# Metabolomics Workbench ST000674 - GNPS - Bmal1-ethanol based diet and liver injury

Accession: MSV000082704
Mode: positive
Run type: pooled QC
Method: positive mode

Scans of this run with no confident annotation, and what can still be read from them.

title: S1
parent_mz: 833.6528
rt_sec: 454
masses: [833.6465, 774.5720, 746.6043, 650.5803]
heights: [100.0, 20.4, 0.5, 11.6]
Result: Ion formula probably C47H91N2NaO6P+. A better scan would help confirm this.

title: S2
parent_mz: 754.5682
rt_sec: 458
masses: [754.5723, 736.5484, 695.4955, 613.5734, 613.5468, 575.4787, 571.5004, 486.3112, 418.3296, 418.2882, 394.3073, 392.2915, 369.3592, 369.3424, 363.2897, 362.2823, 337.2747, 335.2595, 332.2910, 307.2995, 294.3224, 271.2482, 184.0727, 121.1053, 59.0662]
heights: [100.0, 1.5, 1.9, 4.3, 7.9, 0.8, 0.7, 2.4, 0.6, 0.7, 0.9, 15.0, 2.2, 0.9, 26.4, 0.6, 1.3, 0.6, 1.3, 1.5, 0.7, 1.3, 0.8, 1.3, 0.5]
ann: ["precursor", null, null, null, null, null, null, null, null, null, null, "C20H43NO4P+", null, null, "C23H39O3+", null, "C21H37O3+", null, null, "C21H39O+", null, null, null, null, null]
Result: A weak lead: PE O-38:4, C43H80NO7P, [M+H]+. Estimated probability 0.57.

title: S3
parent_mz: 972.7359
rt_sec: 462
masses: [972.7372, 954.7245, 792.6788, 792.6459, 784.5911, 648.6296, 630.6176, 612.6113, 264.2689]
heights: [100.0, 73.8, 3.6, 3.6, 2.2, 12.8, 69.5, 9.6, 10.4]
ann: ["precursor", "C54H100NO12+ (loss of H2O)", null, null, null, "C42H82NO3+", "C42H80NO2+", null, "C18H34N+"]
Result: A weak lead: Hex2Cer 42:2;O2, C54H101NO13, [M+H]+. Estimated probability 0.58.

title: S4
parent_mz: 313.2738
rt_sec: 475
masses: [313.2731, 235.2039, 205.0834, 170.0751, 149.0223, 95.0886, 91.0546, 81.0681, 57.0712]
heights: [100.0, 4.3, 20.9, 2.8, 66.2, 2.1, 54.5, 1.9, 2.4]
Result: Ion formula probably C19H37O3+. Possibly formed in the source.

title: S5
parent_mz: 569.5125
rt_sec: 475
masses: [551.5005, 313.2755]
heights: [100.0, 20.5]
ann: ["C35H67O4+ (loss of H2O)", null]
Result: Ion formula probably C35H69O5+.

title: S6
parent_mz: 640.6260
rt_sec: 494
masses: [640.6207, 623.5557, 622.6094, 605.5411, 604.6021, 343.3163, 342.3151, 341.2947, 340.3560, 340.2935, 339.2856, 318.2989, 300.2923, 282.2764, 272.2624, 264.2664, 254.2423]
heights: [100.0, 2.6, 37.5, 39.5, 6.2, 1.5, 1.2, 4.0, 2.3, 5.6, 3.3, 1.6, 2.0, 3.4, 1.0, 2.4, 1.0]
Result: The ion is C40H82NO4+.

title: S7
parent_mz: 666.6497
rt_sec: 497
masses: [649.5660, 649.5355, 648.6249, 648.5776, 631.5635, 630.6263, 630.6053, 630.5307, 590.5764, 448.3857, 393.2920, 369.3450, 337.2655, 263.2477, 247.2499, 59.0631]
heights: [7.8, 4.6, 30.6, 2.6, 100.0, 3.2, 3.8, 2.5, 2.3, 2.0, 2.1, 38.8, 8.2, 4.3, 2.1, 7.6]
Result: Likely inorganic or metal-containing ion. Estimated probability 0.80.

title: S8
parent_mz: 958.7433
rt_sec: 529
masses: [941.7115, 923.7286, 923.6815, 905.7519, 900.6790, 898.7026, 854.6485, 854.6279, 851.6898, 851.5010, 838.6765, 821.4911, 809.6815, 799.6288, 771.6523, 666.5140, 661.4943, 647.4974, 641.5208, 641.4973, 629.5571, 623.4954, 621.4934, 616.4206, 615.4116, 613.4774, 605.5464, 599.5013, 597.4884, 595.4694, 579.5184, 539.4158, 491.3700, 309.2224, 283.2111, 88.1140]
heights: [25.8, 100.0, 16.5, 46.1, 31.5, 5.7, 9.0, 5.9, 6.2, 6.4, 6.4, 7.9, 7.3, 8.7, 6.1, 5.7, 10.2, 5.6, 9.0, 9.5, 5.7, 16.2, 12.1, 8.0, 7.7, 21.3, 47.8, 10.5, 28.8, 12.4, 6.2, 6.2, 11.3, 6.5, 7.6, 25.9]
ann: [null, null, null, null, "C56H93NaO7+•", null, null, null, null, null, null, null, null, null, null, null, "C39H67NO7+•", "C41H68NaO4+", null, null, null, null, null, null, null, "C37H66NaO5+", "C37H74NaO4+", null, null, null, null, null, null, "C22H29O+", null, null]
Result: Ion formula probably C59H101NNaO7+. This ion alone may not settle the call. Estimated probability 0.75.
